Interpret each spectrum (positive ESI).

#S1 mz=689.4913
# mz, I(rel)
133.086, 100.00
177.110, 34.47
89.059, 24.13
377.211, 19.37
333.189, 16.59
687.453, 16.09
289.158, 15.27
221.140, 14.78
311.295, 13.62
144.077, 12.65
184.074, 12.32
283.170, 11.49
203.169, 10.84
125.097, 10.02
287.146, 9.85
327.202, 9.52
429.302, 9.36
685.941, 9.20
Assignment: Fragments with one fitting formula: 144.077 C5H10N3O2+, 133.086 C6H13O3+, 125.097 C8H13O+, 89.059 C4H9O2+. Commonly read as 133.086 (polyethylene glycol unit), 89.059 (polyethylene glycol unit), though other structures fit. tR 7.5 min.

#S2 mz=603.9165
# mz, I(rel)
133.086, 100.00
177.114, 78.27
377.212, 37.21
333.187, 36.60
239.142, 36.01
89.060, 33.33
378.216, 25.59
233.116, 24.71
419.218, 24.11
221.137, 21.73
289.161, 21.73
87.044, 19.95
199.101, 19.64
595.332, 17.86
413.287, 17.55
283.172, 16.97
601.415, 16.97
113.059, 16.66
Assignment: Fragments with one fitting formula: 89.060 C4H9O2+, 87.044 C4H7O2+. Commonly read as 89.060 (polyethylene glycol unit), though other structures fit. tR 7.5 min.

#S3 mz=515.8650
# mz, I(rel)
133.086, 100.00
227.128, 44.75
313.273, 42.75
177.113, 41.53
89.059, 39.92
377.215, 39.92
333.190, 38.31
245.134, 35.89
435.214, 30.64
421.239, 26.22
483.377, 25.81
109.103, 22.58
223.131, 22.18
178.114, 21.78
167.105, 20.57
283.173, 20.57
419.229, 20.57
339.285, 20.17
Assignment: Fragments with one fitting formula: 89.059 C4H9O2+. Commonly read as 89.059 (polyethylene glycol unit), though other structures fit. tR 7.6 min.

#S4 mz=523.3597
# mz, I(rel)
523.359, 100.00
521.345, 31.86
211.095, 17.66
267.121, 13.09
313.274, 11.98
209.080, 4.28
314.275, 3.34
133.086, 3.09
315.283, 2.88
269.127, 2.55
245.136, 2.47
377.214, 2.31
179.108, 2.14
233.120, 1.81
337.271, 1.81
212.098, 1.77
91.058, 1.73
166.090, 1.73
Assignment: Ion formula C28H52NaO7+; adduct and structure open. Likely class: Glycerolipids. Confidence 1.00. tR 7.7 min.
Peak formulas, by exact mass: m/z 523.359 C28H52NaO7+ precursor; m/z 337.271 C19H38NaO3+; m/z 313.274 C19H37O3+; m/z 267.121 C12H20NaO5+; m/z 245.136 C10H22NaO5+; m/z 211.095 C9H16NaO4+; m/z 209.080 C9H14NaO4+; m/z 179.108 C11H15O2+

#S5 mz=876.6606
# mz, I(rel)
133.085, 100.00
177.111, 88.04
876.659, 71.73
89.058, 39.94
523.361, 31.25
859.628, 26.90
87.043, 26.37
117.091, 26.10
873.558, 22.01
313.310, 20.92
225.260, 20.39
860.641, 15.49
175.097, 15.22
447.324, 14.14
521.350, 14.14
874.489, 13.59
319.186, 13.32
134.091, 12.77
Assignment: Tentative composition C44H94NO15+. tR 7.7 min.

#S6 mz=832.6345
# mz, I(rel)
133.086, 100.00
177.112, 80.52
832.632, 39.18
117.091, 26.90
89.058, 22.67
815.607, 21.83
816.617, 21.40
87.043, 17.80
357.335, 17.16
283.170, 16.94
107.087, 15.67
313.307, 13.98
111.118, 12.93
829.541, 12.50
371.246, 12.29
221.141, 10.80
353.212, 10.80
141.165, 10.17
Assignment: Likely formula C42H86O14 ([M+NH4]+, ion C42H90NO14+). Confidence 0.76. tR 7.7 min.
Ranked candidates for C42H86O14 [M+NH4]+: CCCCCCCCCCCCCCCCOCCOCCOCCOCCOCCOCCOCCOCCOCCOCCOCCOCCOCCO, p=26%; none of these, p=74%
Peak formulas, by exact mass: m/z 832.632 C42H90NO14+ precursor; m/z 815.607 C42H87O14+ loss of NH3; m/z 371.246 C23H33NO3+•; m/z 357.335 C22H45O3+; m/z 353.212 C23H29O3+; m/z 283.170 C19H23O2+; m/z 221.141 C13H19NO2+•; m/z 177.112 C8H17O4+; m/z 141.165 C10H21+; m/z 133.086 C6H13O3+; m/z 117.091 C6H13O2+; m/z 111.118 C8H15+

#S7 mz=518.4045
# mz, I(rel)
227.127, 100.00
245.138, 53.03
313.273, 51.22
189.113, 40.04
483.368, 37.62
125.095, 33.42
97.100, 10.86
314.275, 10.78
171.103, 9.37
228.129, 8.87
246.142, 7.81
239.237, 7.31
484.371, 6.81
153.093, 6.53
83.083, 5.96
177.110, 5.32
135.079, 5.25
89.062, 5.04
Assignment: Tentative composition C28H56NO7+. tR 7.7 min.
Peak formulas, by exact mass: m/z 483.368 C28H51O6+ loss of H2O + NH3; m/z 313.273 C19H37O3+; m/z 245.138 C12H21O5+; m/z 239.237 C16H31O+; m/z 227.127 C12H19O4+; m/z 189.113 C9H17O4+; m/z 171.103 C9H15O3+; m/z 135.079 C9H11O+; m/z 97.100 C7H13+

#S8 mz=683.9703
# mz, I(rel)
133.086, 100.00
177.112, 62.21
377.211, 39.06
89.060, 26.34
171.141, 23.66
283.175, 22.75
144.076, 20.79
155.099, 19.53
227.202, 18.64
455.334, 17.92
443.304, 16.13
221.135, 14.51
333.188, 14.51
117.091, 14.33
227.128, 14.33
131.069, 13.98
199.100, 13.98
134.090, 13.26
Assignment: Fragments with one fitting formula: 144.076 C5H10N3O2+, 117.091 C6H13O2+, 89.060 C4H9O2+. Commonly read as 89.060 (polyethylene glycol unit), though other structures fit. tR 7.8 min.

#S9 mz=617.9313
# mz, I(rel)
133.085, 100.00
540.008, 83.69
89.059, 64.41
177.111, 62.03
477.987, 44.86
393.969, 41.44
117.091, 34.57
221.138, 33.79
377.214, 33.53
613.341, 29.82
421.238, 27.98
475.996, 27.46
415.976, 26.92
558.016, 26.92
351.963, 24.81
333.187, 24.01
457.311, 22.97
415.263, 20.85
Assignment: Fragments with one fitting formula: 117.091 C6H13O2+, 89.059 C4H9O2+. Commonly read as 89.059 (polyethylene glycol unit), though other structures fit. tR 7.8 min.

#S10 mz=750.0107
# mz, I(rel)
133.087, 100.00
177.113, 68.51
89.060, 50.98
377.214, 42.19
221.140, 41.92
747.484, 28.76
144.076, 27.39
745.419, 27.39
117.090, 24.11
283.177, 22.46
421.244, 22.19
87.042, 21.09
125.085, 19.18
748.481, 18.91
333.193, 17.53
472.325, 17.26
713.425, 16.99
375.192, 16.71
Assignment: Fragments with one fitting formula: 144.076 C5H10N3O2+, 133.087 C6H13O3+, 89.060 C4H9O2+. Commonly read as 133.087 (polyethylene glycol unit), 89.060 (polyethylene glycol unit), though other structures fit. tR 7.8 min.

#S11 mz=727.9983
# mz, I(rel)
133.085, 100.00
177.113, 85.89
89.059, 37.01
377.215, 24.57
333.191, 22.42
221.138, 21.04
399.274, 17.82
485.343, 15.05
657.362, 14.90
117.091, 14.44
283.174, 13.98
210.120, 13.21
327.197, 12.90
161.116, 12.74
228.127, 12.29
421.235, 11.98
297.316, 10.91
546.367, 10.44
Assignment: Fragments with one fitting formula: 89.059 C4H9O2+. Commonly read as 89.059 (polyethylene glycol unit), though other structures fit. tR 7.8 min.

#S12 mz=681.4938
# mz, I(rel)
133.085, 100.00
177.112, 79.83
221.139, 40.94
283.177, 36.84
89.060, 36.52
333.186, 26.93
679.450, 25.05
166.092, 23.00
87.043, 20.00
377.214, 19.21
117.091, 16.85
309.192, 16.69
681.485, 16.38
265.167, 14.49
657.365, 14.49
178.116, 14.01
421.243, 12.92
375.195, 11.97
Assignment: Fragments with one fitting formula: 89.060 C4H9O2+, 87.043 C4H7O2+. Commonly read as 89.060 (polyethylene glycol unit), though other structures fit. tR 7.9 min.

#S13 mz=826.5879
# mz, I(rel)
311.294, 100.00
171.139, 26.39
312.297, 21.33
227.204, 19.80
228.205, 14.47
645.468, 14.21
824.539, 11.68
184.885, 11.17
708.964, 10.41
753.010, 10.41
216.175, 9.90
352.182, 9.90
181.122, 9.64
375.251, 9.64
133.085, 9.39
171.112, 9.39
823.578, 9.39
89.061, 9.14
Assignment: Fragments with one fitting formula: 171.139 C10H19O2+, 89.061 C4H9O2+. tR 7.9 min.

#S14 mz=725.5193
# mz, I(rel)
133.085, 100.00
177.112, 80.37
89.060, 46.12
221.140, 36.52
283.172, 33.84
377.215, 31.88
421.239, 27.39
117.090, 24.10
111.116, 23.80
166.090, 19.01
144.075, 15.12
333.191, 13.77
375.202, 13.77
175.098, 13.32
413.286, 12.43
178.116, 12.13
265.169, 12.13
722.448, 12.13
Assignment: Fragments with one fitting formula: 111.116 C8H15+, 89.060 C4H9O2+. Commonly read as 89.060 (polyethylene glycol unit), though other structures fit. tR 7.9 min.

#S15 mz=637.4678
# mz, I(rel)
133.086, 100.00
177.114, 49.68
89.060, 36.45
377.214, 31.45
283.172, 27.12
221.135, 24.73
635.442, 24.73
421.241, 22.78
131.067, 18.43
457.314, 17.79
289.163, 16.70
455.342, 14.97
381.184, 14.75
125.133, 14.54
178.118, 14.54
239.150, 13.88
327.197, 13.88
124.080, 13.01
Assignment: Fragments with one fitting formula: 125.133 C9H17+, 89.060 C4H9O2+. Commonly read as 89.060 (polyethylene glycol unit), though other structures fit. tR 7.9 min.

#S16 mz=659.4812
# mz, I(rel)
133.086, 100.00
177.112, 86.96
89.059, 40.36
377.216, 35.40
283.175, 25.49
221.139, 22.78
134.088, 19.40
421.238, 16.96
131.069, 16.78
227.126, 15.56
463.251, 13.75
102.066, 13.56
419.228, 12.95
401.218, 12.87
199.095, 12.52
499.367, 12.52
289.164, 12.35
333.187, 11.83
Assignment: Fragments with one fitting formula: 89.059 C4H9O2+. Commonly read as 89.059 (polyethylene glycol unit), though other structures fit. tR 8.0 min.

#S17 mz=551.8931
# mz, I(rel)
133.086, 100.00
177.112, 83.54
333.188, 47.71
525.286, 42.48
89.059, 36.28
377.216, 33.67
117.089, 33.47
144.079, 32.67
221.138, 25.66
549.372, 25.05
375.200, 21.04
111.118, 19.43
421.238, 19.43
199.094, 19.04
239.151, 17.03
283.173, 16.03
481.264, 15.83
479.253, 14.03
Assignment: Fragments with one fitting formula: 111.118 C8H15+, 89.059 C4H9O2+. Commonly read as 89.059 (polyethylene glycol unit), though other structures fit. tR 8.0 min.

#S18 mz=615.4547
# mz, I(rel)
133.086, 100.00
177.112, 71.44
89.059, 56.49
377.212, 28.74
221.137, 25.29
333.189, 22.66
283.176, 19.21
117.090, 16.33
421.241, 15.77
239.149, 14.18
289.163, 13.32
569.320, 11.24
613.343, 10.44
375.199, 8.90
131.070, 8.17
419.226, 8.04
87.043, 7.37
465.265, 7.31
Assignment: Fragments with one fitting formula: 89.059 C4H9O2+, 87.043 C4H7O2+. Commonly read as 89.059 (polyethylene glycol unit), though other structures fit. tR 8.0 min.

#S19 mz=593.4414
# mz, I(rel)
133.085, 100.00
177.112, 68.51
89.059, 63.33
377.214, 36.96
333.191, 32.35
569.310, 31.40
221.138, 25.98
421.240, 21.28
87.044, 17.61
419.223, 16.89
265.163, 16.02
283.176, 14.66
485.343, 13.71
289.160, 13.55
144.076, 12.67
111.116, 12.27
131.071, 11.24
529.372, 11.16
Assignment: Tentative composition C35H61O7+. A better scan would help confirm this. Confidence 0.70. tR 8.0 min.
Peak formulas, by exact mass: m/z 333.191 C16H29O7+; m/z 289.160 C21H21O+; m/z 283.176 C12H27O7+; m/z 265.163 C12H25O6+; m/z 131.071 C6H11O3+; m/z 111.116 C8H15+; m/z 87.044 C4H7O2+

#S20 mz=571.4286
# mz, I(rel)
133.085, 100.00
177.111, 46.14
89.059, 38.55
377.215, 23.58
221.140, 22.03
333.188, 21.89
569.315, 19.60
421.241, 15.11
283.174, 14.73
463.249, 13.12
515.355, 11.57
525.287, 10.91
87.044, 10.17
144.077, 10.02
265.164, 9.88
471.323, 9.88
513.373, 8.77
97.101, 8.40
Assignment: Fragments with one fitting formula: 97.101 C7H13+, 87.044 C4H7O2+. tR 8.0 min.

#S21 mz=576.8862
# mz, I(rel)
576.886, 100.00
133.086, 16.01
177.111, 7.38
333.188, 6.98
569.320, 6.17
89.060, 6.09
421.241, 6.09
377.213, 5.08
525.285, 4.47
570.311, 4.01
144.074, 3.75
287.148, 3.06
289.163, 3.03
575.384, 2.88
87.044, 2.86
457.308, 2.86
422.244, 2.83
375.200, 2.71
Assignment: Fragments with one fitting formula: 89.060 C4H9O2+, 87.044 C4H7O2+. Commonly read as 89.060 (polyethylene glycol unit), though other structures fit. tR 8.0 min.

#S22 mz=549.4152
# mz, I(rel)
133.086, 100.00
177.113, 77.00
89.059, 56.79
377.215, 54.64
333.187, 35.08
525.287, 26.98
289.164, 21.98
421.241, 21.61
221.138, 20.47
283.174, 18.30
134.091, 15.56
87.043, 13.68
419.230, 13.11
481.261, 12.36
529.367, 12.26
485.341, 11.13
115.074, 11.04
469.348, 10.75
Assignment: Tentative composition C33H57O6+. A better scan would help confirm this. tR 8.1 min.

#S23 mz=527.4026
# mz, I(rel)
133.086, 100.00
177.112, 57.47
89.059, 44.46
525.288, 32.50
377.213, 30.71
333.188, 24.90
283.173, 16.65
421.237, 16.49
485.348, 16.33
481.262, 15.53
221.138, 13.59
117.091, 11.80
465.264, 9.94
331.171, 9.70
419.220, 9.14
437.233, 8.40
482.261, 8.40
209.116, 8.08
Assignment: Fragments with one fitting formula: 89.059 C4H9O2+. Commonly read as 89.059 (polyethylene glycol unit), though other structures fit. tR 8.1 min.

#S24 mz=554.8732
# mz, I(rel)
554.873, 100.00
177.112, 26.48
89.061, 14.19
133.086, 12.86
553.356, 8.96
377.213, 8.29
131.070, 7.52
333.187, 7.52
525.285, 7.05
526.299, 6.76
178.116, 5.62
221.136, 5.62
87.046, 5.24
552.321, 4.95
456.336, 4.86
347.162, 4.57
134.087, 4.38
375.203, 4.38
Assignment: Fragments with one fitting formula: 133.086 C6H13O3+, 89.061 C4H9O2+. Commonly read as 133.086 (polyethylene glycol unit), 89.061 (polyethylene glycol unit), though other structures fit. tR 8.1 min.

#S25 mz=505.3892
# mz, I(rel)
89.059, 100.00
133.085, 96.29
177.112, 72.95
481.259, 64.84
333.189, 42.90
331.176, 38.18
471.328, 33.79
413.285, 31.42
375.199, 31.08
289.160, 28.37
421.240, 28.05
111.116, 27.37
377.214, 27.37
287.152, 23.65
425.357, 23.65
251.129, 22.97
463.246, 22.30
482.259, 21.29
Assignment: Tentative composition C31H53O5+. Much of the strong signal is not assigned to this ion. tR 8.1 min.

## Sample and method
Organism or sample type: Homo sapiens
MS platform: maXis
Clinical group: transplant recipients, chronic illness
Extract: methanol 100%
Treatment: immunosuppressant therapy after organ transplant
Material: hand skin swab
Side: Right
Time: clinic visit
Method: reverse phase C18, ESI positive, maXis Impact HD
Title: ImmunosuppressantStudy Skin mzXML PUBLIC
